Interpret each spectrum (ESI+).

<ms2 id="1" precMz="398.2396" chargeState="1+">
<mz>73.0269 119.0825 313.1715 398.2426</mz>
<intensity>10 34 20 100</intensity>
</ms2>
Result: [M+Na]+ of C21H33N3O3; a weak lead is CC(C)(C)C(=O)Nc1cc(NC(=O)C(C)(C)C)cc(NC(=O)C(C)(C)C)c1 or something close to it. Class: Benzene and substituted derivatives. Another ion of the same compound would help confirm this. tR 2.1 min.

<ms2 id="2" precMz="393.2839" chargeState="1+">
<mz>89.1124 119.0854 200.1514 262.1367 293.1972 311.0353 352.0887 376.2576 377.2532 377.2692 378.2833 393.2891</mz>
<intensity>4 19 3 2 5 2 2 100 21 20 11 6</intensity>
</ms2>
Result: Tentatively CC(C)(C)C(=O)Nc1cc(NC(=O)C(C)(C)C)cc(NC(=O)C(C)(C)C)c1 (C21H33N3O3, [M+NH4]+). Class: Benzene and substituted derivatives. A better scan would help confirm this. tR 2.1 min.
Structure candidates for C21H33N3O3 [M+NH4]+, most likely first: 61% CC(C)(C)C(=O)Nc1cc(NC(=O)C(C)(C)C)cc(NC(=O)C(C)(C)C)c1; 4% N-[3,5-bis(2-methylbutanoylamino)phenyl]-2-methylbutanamide, CCC(C)C(=O)Nc1cc(NC(=O)C(C)CC)cc(NC(=O)C(C)CC)c1; 35% none of these
Peak assignments: 393.2891: C21H37N4O3+ (precursor); 377.2532: C20H33N4O3+; 376.2576: C21H34N3O3+; 293.1972: C15H25N4O2+; 119.0854: C9H11+

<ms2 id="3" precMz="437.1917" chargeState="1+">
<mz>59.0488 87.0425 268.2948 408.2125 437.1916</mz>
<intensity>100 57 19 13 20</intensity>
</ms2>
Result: Ion C24H30NaO6+, likely [M+Na]+ of C24H30O6; structure open. Another ion of the same compound would help confirm this. tR 2.1 min.
Peak assignments: 437.1916: C24H30NaO6+ (precursor); 87.0425: C4H7O2+; 59.0488: C3H7O+

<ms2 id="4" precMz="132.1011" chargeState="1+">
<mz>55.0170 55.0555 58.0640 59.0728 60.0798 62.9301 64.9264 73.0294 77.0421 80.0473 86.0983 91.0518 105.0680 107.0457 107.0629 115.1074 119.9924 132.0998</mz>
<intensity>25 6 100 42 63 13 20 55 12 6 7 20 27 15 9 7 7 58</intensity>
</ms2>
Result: Formula candidates: C6H14NO2+, score 0.67. The first would be C6H13NO2 as [M+H]+. Assuming C6H14NO2+: peaks explained: 73.0294 C3H5O2+, 60.0798 C3H10N+, 58.0640 C3H8N+, 55.0555 C4H7+, 55.0170 C3H3O+. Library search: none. tR 2.2 min.

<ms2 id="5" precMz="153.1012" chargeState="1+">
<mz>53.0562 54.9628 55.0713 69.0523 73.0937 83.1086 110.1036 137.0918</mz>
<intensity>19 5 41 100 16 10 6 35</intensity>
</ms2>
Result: Ion formula probably C8H13N2O+. A better scan would help confirm this. Some main peaks are unassigned, so the spectrum may be mixed. tR 2.2 min.

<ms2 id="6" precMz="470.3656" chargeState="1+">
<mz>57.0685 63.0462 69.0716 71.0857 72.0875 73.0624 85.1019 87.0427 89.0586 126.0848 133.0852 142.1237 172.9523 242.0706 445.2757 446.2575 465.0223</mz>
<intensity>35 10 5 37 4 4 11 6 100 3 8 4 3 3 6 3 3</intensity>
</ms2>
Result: [M+NH4]+ of C23H48O8; a weak lead is CCCCCCCCCOCCOCCOCCOCCOCCOCCOCCO or something close to it. Class: Organooxygen compounds. tR 2.2 min.
Structure candidates for C23H48O8 [M+NH4]+, most likely first: 41% CCCCCCCCCOCCOCCOCCOCCOCCOCCOCCO; 3% CCC(C)CCCCCOCCOCCOCCOCCOCCOCCOCCO (in silico); 3% CC(C)CCCCCCOCCOCCOCCOCCOCCOCCOCCO (in silico); 53% none of these
Peak assignments: 133.0852: C6H13O3+; 89.0586: C4H9O2+; 87.0427: C4H7O2+; 85.1019: C6H13+; 71.0857: C5H11+; 57.0685: C4H9+

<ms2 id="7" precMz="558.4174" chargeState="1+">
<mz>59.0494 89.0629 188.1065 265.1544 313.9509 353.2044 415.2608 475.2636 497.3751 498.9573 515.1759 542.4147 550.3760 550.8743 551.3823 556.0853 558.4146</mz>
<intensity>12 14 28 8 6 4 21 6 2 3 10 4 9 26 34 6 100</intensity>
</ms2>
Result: Ion formula probably C27H60NO10+. A better scan would help confirm this. tR 2.2 min.

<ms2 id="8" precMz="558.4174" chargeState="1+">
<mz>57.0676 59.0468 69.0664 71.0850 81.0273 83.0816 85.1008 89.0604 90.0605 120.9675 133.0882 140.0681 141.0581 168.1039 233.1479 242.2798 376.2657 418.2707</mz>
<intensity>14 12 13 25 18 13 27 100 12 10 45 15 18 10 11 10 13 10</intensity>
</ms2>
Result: Ion formula probably C27H60NO10+. tR 2.3 min.
Peak assignments: 89.0604: C4H9O2+; 85.1008: C6H13+; 71.0850: C5H11+

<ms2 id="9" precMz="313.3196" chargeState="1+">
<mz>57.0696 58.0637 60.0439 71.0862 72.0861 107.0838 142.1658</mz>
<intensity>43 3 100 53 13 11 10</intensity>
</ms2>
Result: Ion C19H41N2O+, likely [M+H]+ of C19H40N2O; structure open. tR 2.3 min.
Peak assignments: 107.0838: C8H11+; 71.0862: C5H11+; 60.0439: C2H6NO+; 57.0696: C4H9+

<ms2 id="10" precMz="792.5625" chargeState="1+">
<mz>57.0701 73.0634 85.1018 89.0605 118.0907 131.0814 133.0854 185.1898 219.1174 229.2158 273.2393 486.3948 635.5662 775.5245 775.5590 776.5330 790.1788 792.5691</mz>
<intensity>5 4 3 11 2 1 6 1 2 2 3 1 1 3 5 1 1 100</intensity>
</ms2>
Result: Ion C38H82NO15+, likely [M+NH4]+ of C38H78O15; structure open. A better scan would help confirm this. tR 2.3 min.
Structure candidates for C38H78O15 [M+NH4]+, most likely first: 29% CCCCCCCCCCOCCOCCOCCOCCOCCOCCOCCOCCOCCOCCOCCOCCOCCOCCO; 71% none of these
Peak assignments: 792.5691: C38H82NO15+ (precursor); 776.5330: C37H78NO15+; 273.2393: C16H33O3+; 229.2158: C14H29O2+; 219.1174: C17H15+; 185.1898: C12H25O+; 133.0854: C6H13O3+; 89.0605: C4H9O2+; 85.1018: C6H13+; 73.0634: C4H9O+; 57.0701: C4H9+

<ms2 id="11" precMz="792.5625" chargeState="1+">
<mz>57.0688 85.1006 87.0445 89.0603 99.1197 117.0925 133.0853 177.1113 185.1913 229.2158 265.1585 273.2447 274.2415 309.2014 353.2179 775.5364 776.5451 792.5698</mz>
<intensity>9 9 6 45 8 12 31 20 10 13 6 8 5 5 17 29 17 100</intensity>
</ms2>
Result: Ion C38H82NO15+, likely [M+NH4]+ of C38H78O15; structure open. Class: Organooxygen compounds. tR 2.3 min.
Structure candidates for C38H78O15 [M+NH4]+, most likely first: 49% CCCCCCCCCCOCCOCCOCCOCCOCCOCCOCCOCCOCCOCCOCCOCCOCCOCCO; 51% none of these
Peak assignments: 792.5698: C38H82NO15+ (precursor); 775.5364: C38H79O15+; 353.2179: C16H33O8+; 265.1585: C19H21O+; 229.2158: C14H29O2+; 177.1113: C8H17O4+; 133.0853: C6H13O3+; 89.0603: C4H9O2+; 87.0445: C4H7O2+; 85.1006: C6H13+; 57.0688: C4H9+

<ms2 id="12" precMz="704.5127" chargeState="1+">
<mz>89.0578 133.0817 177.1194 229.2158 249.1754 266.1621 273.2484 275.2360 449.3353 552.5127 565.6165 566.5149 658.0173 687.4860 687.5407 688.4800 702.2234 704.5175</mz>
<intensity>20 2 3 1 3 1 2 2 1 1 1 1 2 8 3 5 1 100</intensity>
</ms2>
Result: Ion formula probably C34H74NO13+. tR 2.3 min.

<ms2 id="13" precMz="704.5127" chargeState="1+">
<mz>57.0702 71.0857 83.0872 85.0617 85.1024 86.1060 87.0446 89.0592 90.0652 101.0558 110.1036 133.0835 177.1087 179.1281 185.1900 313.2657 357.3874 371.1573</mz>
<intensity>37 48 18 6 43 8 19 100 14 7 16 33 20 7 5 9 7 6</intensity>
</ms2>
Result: [M+NH4]+ of C34H70O13; a weak lead is CCCCCCCCCCOCCOCCOCCOCCOCCOCCOCCOCCOCCOCCOCCOCCO or something close to it. Class: Organooxygen compounds. tR 2.3 min.
Structure candidates for C34H70O13 [M+NH4]+, most likely first: 55% CCCCCCCCCCOCCOCCOCCOCCOCCOCCOCCOCCOCCOCCOCCOCCO; 45% none of these
Peak assignments: 185.1900: C12H25O+; 179.1281: C8H19O4+; 89.0592: C4H9O2+; 87.0446: C4H7O2+; 85.1024: C6H13+; 71.0857: C5H11+; 57.0702: C4H9+

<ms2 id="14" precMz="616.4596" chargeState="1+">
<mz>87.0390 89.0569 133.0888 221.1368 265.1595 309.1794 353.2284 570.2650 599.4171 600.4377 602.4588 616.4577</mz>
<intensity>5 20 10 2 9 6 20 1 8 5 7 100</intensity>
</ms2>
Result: The ion is C30H66NO11+. A better scan would help confirm this. tR 2.4 min.

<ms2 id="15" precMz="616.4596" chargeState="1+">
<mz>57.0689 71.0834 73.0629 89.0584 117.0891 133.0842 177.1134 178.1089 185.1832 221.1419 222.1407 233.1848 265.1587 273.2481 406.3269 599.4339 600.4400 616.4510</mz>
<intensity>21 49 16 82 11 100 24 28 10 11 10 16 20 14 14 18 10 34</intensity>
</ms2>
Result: Ion formula probably C30H66NO11+. Class: Organooxygen compounds. tR 2.4 min.
Peak assignments: 599.4339: C30H63O11+; 265.1587: C19H21O+; 133.0842: C6H13O3+; 117.0891: C6H13O2+; 89.0584: C4H9O2+; 57.0689: C4H9+

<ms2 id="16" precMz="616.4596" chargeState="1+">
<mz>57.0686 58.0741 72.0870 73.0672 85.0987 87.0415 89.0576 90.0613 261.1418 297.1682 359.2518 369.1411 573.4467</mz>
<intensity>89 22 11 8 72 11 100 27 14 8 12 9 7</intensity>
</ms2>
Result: Ion C30H66NO11+, likely [M+NH4]+ of C30H62O11; structure open. Some main peaks are unassigned, so the spectrum may be mixed. tR 2.4 min.

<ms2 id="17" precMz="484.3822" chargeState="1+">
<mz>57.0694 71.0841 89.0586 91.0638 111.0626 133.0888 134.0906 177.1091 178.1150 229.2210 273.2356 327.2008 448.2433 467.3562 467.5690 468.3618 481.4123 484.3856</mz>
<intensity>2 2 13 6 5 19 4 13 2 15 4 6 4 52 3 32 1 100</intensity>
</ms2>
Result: Ion formula probably C24H54NO8+. A better scan would help confirm this. tR 2.4 min.
Peak assignments: 484.3856: C24H54NO8+ (precursor); 467.3562: C24H51O8+; 327.2008: C14H31O8+; 89.0586: C4H9O2+; 71.0841: C5H11+; 57.0694: C4H9+

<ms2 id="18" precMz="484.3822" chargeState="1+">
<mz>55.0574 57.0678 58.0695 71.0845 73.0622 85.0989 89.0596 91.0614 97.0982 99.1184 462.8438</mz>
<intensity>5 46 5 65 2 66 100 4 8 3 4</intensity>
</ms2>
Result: Ion C24H54NO8+, likely [M+NH4]+ of C24H50O8; structure open. Class: Organooxygen compounds. A better scan would help confirm this. tR 2.4 min.
Structure candidates for C24H50O8 [M+NH4]+, most likely first: 39% CCCCCCCCCCOCCOCCOCCOCCOCCOCCOCCO; 61% none of these
Peak assignments: 89.0596: C4H9O2+; 71.0845: C5H11+

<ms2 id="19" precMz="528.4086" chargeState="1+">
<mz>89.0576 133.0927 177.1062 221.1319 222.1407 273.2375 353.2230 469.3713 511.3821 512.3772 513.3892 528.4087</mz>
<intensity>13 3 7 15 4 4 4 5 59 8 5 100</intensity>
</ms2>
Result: [M+NH4]+ of C26H54O9; a weak lead is CCCCCCCCCCOCCOCCOCCOCCOCCOCCOCCOCCO or something close to it. A better scan would help confirm this. tR 2.4 min.
Structure candidates for C26H54O9 [M+NH4]+, most likely first: 60% CCCCCCCCCCOCCOCCOCCOCCOCCOCCOCCOCCO; 40% none of these
Peak assignments: 528.4087: C26H58NO9+ (precursor); 512.3772: C25H54NO9+; 511.3821: C26H55O9+; 221.1319: C17H17+

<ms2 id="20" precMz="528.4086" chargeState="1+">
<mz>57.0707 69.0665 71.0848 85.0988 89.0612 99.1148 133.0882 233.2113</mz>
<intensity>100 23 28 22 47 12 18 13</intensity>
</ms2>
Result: [M+NH4]+ of C26H54O9; a weak lead is CCCCCCCCCCOCCOCCOCCOCCOCCOCCOCCOCCO or something close to it. Class: Organooxygen compounds. tR 2.4 min.
Structure candidates for C26H54O9 [M+NH4]+, most likely first: 60% CCCCCCCCCCOCCOCCOCCOCCOCCOCCOCCOCCO; 40% none of these
Peak assignments: 233.2113: C13H29O3+; 71.0848: C5H11+; 57.0707: C4H9+

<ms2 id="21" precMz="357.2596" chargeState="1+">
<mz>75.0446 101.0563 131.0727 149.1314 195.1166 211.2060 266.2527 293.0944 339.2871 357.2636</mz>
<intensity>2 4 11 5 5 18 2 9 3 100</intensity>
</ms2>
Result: Ion C20H37O5+, likely [M+H]+ of C20H36O5; structure open. A better scan would help confirm this. tR 2.4 min.
Peak assignments: 357.2636: C20H37O5+ (precursor); 211.2060: C14H27O+; 195.1166: C15H15+; 149.1314: C11H17+; 75.0446: C3H7O2+

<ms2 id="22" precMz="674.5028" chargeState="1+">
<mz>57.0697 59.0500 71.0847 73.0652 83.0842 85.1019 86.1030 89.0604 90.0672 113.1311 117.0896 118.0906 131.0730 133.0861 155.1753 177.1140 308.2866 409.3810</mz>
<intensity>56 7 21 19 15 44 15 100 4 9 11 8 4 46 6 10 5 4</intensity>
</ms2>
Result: [M+NH4]+ of C33H68O12; a weak lead is CCCCCCCCCCCOCCOCCOCCOCCOCCOCCOCCOCCOCCOCCOCCO or something close to it. Class: Organooxygen compounds. tR 2.4 min.
Structure candidates for C33H68O12 [M+NH4]+, most likely first: 63% CCCCCCCCCCCOCCOCCOCCOCCOCCOCCOCCOCCOCCOCCOCCO; 37% none of these
Peak assignments: 133.0861: C6H13O3+; 117.0896: C6H13O2+; 113.1311: C8H17+; 89.0604: C4H9O2+; 85.1019: C6H13+; 83.0842: C6H11+; 73.0652: C4H9O+; 71.0847: C5H11+; 59.0500: C3H7O+; 57.0697: C4H9+

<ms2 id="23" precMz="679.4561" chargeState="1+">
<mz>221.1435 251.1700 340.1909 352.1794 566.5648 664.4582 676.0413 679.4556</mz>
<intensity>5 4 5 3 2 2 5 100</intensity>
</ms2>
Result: Ion formula probably C33H68NaO12+. Another ion of the same compound would help confirm this. tR 2.5 min.

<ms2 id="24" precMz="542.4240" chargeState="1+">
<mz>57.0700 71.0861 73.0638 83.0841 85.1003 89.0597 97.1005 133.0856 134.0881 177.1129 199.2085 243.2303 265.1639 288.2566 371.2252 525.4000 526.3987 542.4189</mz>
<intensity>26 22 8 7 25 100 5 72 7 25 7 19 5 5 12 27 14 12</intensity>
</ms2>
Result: [M+NH4]+ of C27H56O9; a weak lead is CCCCCCCCCCCOCCOCCOCCOCCOCCOCCOCCOCCO or something close to it. Class: Organooxygen compounds. tR 2.5 min.
Structure candidates for C27H56O9 [M+NH4]+, most likely first: 58% CCCCCCCCCCCOCCOCCOCCOCCOCCOCCOCCOCCO; 42% none of these
Peak assignments: 542.4189: C27H60NO9+ (precursor); 525.4000: C27H57O9+; 371.2252: C16H35O9+; 265.1639: C12H25O6+; 243.2303: C15H31O2+; 177.1129: C8H17O4+; 133.0856: C6H13O3+; 97.1005: C7H13+; 89.0597: C4H9O2+; 85.1003: C6H13+; 83.0841: C6H11+; 73.0638: C4H9O+; 71.0861: C5H11+; 57.0700: C4H9+

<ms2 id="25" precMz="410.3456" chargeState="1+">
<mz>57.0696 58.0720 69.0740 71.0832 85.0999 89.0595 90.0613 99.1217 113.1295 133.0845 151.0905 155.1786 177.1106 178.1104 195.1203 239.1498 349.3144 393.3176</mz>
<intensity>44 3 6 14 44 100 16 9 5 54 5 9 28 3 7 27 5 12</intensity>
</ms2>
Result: [M+NH4]+ of C21H44O6; a weak lead is 2-[2-[2-[2-(2-undecoxyethoxy)ethoxy]ethoxy]ethoxy]ethanol, CCCCCCCCCCCOCCOCCOCCOCCOCCO or something close to it. Class: Organooxygen compounds. tR 2.5 min.
Structure candidates for C21H44O6 [M+NH4]+, most likely first: 56% 2-[2-[2-[2-(2-undecoxyethoxy)ethoxy]ethoxy]ethoxy]ethanol, CCCCCCCCCCCOCCOCCOCCOCCOCCO; 6% CC(C)CCCCCCCCOCCOCCOCCOCCOCCO; 5% CCCCCCCC(C)CCOCCOCCOCCOCCOCCO; 5% CCC(C)CCCCCCCOCCOCCOCCOCCOCCO; 28% none of these
Peak assignments: 393.3176: C21H45O6+; 239.1498: C10H23O6+; 195.1203: C8H19O5+; 155.1786: C11H23+; 85.0999: C6H13+; 57.0696: C4H9+

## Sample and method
Organism: Antarctic bacteria
Acquired on: Agilent QTOF
Treatment: sodium nitroprusside (SNP)
Title: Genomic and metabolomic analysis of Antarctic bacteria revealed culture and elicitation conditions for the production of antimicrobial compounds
Keywords: Metabolome, Antarctic, Bacteria
